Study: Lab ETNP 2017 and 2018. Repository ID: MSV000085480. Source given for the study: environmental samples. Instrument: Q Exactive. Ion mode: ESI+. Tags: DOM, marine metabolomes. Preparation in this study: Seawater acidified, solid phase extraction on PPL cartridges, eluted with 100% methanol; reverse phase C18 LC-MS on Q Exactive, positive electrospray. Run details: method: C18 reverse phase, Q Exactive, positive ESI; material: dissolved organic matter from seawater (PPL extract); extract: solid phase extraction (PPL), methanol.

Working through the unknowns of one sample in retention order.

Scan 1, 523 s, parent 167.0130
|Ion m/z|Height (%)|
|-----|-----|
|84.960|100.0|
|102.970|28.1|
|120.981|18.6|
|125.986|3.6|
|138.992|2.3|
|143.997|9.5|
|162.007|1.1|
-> Reads as inorganic or metal-containing ion.

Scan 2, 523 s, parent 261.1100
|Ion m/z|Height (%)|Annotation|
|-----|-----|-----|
|81.070|2.6|C6H9+|
|95.086|3.6|C7H11+|
|107.086|3.3|C8H11+|
|121.102|2.7|C9H13+|
|133.101|3.3|C10H13+|
|145.101|3.5|C11H13+|
|147.117|2.9|C11H15+|
|159.117|4.3|C12H15+|
|173.096|2.7|C12H13O+ (loss of CH5NaO3)|
|173.133|3.8||
|187.112|3.4|C13H15O+ (loss of H3NaO3)|
|187.148|3.9||
|201.091|3.2|C13H13O2+ (loss of H5NaO2)|
|201.127|3.5||
|215.144|4.4||
|243.138|8.3||
|243.175|5.4||
|261.110|100.0|C13H18NaO4+ (precursor)|
-> C13H18NaO4+; most likely C13H18O4 as [M+Na]+. No structure assigned.

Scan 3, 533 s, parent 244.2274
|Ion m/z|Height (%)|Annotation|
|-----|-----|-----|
|76.040|14.1|C2H6NO2+|
|85.101|4.5|C6H13+|
|198.222|37.1|C13H28N+ (loss of CH2O2)|
|244.228|100.0|C14H30NO2+ (precursor)|
-> Tentatively 2-(dodecylamino)acetic acid, CCCCCCCCCCCCNCC(=O)O or a related isomer (C14H29NO2, [M+H]+). Likely class: Carboxylic acids and derivatives.
Possible structures for C14H29NO2 [M+H]+ (probability): 63% 2-(dodecylamino)acetic acid, CCCCCCCCCCCCNCC(=O)O; 37% not listed

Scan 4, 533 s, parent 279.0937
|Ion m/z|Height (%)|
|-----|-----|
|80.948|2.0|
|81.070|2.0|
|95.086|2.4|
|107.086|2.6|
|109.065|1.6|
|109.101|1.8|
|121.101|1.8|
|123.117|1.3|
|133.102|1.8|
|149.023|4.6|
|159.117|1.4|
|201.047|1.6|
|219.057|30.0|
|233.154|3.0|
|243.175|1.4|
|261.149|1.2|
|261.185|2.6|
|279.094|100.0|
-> Tentative composition C18H16OP+. This scan alone may not settle the call.

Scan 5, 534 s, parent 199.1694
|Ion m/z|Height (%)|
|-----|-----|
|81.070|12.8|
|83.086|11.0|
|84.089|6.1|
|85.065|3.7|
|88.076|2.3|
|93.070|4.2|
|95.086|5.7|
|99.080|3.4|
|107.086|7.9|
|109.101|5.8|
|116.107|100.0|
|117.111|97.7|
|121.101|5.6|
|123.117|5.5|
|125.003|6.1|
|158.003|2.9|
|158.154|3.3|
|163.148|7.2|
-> C12H23O2+; most likely C12H22O2 as [M+H]+. No structure assigned. Much of the strong signal is not assigned to this ion.

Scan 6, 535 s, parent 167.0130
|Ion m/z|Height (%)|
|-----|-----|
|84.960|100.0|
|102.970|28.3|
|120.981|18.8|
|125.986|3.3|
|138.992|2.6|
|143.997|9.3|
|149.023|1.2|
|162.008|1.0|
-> Reads as inorganic or metal-containing ion.

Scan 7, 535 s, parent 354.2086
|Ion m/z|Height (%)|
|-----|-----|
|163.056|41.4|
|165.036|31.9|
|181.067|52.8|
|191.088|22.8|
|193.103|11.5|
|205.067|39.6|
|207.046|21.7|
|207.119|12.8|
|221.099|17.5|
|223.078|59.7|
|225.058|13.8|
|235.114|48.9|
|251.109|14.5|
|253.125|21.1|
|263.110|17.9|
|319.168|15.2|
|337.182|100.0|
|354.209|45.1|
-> Neutral losses: NH3 to 337.182. No confident formula. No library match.

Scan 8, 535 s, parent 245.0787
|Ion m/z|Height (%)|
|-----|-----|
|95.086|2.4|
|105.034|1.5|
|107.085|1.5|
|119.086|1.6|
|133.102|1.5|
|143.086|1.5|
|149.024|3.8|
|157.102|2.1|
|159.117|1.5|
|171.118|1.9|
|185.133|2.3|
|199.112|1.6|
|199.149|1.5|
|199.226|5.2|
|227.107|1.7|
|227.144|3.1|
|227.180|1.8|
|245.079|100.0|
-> C12H14NaO4+; most likely C12H14O4 as [M+Na]+. No structure assigned.

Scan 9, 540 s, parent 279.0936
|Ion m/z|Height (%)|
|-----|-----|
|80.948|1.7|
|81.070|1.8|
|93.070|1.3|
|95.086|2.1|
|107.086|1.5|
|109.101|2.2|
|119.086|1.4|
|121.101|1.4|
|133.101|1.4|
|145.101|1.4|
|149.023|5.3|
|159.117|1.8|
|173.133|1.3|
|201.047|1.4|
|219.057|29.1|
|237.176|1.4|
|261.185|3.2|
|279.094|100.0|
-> Tentative composition C18H16OP+. This scan alone may not settle the call.

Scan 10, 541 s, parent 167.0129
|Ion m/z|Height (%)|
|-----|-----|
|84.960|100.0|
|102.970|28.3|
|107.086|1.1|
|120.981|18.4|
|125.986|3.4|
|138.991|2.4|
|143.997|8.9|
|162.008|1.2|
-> Reads as inorganic or metal-containing ion.

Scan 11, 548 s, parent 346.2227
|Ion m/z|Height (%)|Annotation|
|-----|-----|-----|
|91.054|8.8|C7H7+|
|95.086|3.0||
|113.060|100.0|C6H9O2+|
|119.085|3.7||
|159.116|3.4||
|173.118|3.5||
|177.127|4.2|C12H17O+|
|233.102|3.2||
|254.248|4.9||
|275.201|5.4||
|283.170|3.8||
|293.213|8.5||
|300.168|3.1||
|305.174|4.2||
|311.165|6.2||
|311.223|8.1||
|326.153|5.3||
|329.177|3.4||
-> C17H32NO6+; most likely C17H28O6 as [M+NH4]+. No structure assigned. This scan alone may not settle the call.

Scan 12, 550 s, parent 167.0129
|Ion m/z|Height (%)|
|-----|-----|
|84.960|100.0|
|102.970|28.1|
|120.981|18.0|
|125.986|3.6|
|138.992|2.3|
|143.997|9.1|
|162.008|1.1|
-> Reads as inorganic or metal-containing ion.

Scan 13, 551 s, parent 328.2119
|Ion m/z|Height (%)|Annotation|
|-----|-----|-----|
|107.086|2.2||
|111.081|1.4||
|121.101|1.8||
|139.039|68.7|C7H7O3+|
|149.096|8.9|C10H13O+|
|153.055|4.1|C8H9O3+|
|163.112|2.6||
|181.050|100.0||
|181.122|2.6||
|191.107|4.6||
|199.060|87.6|C9H11O5+|
|209.118|28.3|C12H17O3+|
|237.114|4.0||
|265.180|4.5|C16H25O3+ (loss of CH5NO2)|
|275.164|1.2||
|275.200|1.1||
|293.176|4.9|C17H25O4+ (loss of H2O + NH3)|
|328.212|3.9|C17H30NO5+ (precursor)|
-> C17H30NO5+; most likely C17H26O5 as [M+NH4]+. No structure assigned.

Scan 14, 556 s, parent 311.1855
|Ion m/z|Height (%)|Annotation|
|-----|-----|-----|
|111.044|5.1|C6H7O2+|
|125.060|1.4||
|153.055|9.6|C8H9O3+|
|163.112|1.2||
|181.050|4.7|C9H9O4+|
|181.122|3.0||
|191.107|5.4|C12H15O2+|
|209.117|100.0|C12H17O3+|
|219.102|1.3||
|237.112|76.0|C13H17O4+ (loss of C4H10O)|
|255.123|13.9|C13H19O5+ (loss of C4H8)|
|293.175|5.7|C17H25O4+ (loss of H2O)|
|311.186|4.6|C17H27O5+ (precursor)|
-> Tentative composition C17H27O5+.

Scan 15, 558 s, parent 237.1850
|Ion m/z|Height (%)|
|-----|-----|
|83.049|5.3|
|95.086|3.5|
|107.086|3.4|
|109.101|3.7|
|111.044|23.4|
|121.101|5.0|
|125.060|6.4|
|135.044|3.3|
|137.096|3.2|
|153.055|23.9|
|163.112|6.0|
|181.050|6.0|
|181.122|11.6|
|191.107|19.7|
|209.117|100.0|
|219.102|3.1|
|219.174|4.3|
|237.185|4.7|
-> C15H25O2+; most likely C15H24O2 as [M+H]+. No structure assigned. Much of the strong signal is not assigned to this ion.

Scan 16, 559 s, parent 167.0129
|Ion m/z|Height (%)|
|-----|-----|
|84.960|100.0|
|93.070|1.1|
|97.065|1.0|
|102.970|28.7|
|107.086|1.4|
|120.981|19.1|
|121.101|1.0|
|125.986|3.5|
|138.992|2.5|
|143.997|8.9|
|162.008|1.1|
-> Reads as inorganic or metal-containing ion.

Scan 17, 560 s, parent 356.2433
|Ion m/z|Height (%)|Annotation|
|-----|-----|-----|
|77.969|2.7||
|81.070|2.9||
|111.044|2.7||
|112.112|2.6||
|129.139|2.7||
|153.055|4.3|C8H9O3+|
|181.050|5.3|C9H9O4+|
|209.118|73.4|C12H17O3+|
|237.113|100.0||
|255.123|34.7|C13H19O5+|
|263.051|2.0||
|282.316|6.9||
|293.176|22.3|C17H25O4+ (loss of C2H9NO)|
|311.186|45.2|C17H27O5+ (loss of C2H7N)|
|315.119|3.7||
|315.159|2.0||
|315.195|2.5||
|338.142|3.0||
-> C19H34NO5+; most likely C19H30O5 as [M+NH4]+. No structure assigned.

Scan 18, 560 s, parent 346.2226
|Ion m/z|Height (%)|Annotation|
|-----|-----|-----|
|91.054|5.4|C7H7+|
|95.086|1.9||
|107.086|1.2||
|109.101|4.5|C8H13+|
|113.060|100.0|C6H9O2+|
|119.086|1.9||
|151.112|1.5||
|155.107|2.1||
|172.133|5.9|C9H18NO2+|
|173.118|6.0|C9H17O3+|
|227.201|13.8|C14H27O2+|
|254.248|3.3||
|275.201|2.3||
|283.169|1.4||
|292.228|2.7||
|293.212|5.4||
|311.223|1.6||
|328.266|1.4||
-> C17H32NO6+; most likely C17H28O6 as [M+NH4]+. No structure assigned. This scan alone may not settle the call.

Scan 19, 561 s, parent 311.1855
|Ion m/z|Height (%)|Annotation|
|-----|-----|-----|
|111.044|4.2|C6H7O2+|
|125.060|1.2||
|149.096|2.3||
|153.055|8.7|C8H9O3+|
|163.112|1.3||
|181.050|4.2|C9H9O4+|
|181.122|3.2||
|191.107|5.5|C12H15O2+|
|209.117|100.0|C12H17O3+|
|219.102|1.4||
|237.112|76.0|C13H17O4+ (loss of C4H10O)|
|255.123|13.2|C13H19O5+ (loss of C4H8)|
|265.180|1.2||
|293.175|5.8|C17H25O4+ (loss of H2O)|
|311.187|4.5|C17H27O5+ (precursor)|
-> Tentative composition C17H27O5+.

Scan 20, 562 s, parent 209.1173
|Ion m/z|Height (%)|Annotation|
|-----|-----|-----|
|81.070|27.0|C6H9+|
|84.960|100.0||
|93.070|31.9|C7H9+|
|95.086|57.3|C7H11+|
|102.970|26.3||
|107.086|42.5|C8H11+|
|109.101|37.4|C8H13+|
|121.101|50.5|C9H13+ (loss of C3H4O3)|
|125.096|31.3|C8H13O+ (loss of C4H4O2)|
|135.117|42.0|C10H15+ (loss of C2H2O3)|
|143.997|36.0||
|149.096|40.6|C10H13O+ (loss of C2H4O2)|
|149.133|38.5||
|153.127|44.8|C10H17O+ (loss of C2O2)|
|163.112|24.4|C11H15O+ (loss of CH2O2)|
|163.148|31.4||
|191.143|25.1||
|209.118|49.6|C12H17O3+ (precursor)|
-> The ion is C12H17O3+.

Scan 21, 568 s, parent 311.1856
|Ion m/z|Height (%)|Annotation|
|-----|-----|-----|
|81.070|1.5||
|95.086|1.8||
|109.101|1.4||
|111.044|3.6||
|125.060|1.5||
|153.055|7.9|C8H9O3+|
|163.112|1.8||
|181.050|4.4|C9H9O4+|
|181.122|2.7||
|191.107|5.0|C12H15O2+|
|209.118|88.3|C12H17O3+|
|237.112|64.3|C13H17O4+ (loss of C4H10O)|
|255.123|11.7|C13H19O5+ (loss of C4H8)|
|265.180|10.7|C16H25O3+ (loss of CH2O2)|
|266.184|100.0||
|275.201|2.8||
|293.175|6.2|C17H25O4+ (loss of H2O)|
|293.211|3.2||
-> C17H27O5+; most likely C17H26O5 as [M+H]+. No structure assigned. This scan alone may not settle the call.

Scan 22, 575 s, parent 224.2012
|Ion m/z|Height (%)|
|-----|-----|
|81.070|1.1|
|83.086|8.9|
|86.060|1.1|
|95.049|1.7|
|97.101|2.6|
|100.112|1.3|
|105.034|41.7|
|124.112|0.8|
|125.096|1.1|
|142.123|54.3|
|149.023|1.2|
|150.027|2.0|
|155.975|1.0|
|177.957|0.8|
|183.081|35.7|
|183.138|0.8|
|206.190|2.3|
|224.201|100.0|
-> C14H26NO+; most likely C14H25NO as [M+H]+. No structure assigned.

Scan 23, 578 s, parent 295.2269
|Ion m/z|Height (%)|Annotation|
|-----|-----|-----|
|83.086|10.9|C6H11+|
|85.029|79.5|C4H5O2+|
|101.023|38.6|C4H5O3+|
|119.086|4.3|C9H11+|
|121.101|7.8|C9H13+|
|133.101|12.5|C10H13+|
|137.060|8.1|C8H9O2+|
|137.096|4.2|C9H13O+|
|139.112|23.9|C9H15O+|
|161.096|11.2|C11H13O+|
|165.055|12.1||
|175.112|34.7||
|179.107|8.9|C11H15O2+|
|193.122|33.0|C12H17O2+|
|195.174|5.2|C13H23O+|
|203.107|13.4||
|221.117|100.0||
|239.128|20.4||
-> The ion is C18H31O3+. This scan alone may not settle the call.

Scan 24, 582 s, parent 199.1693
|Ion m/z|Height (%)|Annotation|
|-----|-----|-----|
|81.070|1.0||
|83.086|8.4|C6H11+|
|86.060|14.7||
|87.064|7.4||
|95.086|1.4||
|97.065|1.0||
|97.101|1.3||
|98.105|1.1||
|107.086|1.2||
|111.117|100.0|C8H15+ (loss of C4H8O2)|
|113.096|2.1||
|157.005|2.9||
|164.152|2.9||
|181.160|1.1||
|182.163|1.5||
-> C12H23O2+; most likely C12H22O2 as [M+H]+. No structure assigned.

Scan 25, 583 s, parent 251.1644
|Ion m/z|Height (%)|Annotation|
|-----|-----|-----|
|95.049|1.6||
|139.039|18.6|C7H7O3+|
|177.091|2.1||
|193.122|1.0||
|195.102|93.2|C11H15O3+ (loss of C4H8)|
|233.154|1.7||
|233.190|1.1||
|251.164|100.0|C15H23O3+ (precursor)|
-> [M+H]+ of C15H22O3; best candidate, uncertain: 3,5-Di-Tert-Butyl-4-Hydroxybenzoic Acid, CC(C)(C)c1cc(C(=O)O)cc(C(C)(C)C)c1O. Likely class: Benzene and substituted derivatives.
Possible structures for C15H22O3 [M+H]+ (probability): 57% 3,5-Di-Tert-Butyl-4-Hydroxybenzoic Acid, CC(C)(C)c1cc(C(=O)O)cc(C(C)(C)C)c1O; 43% not listed
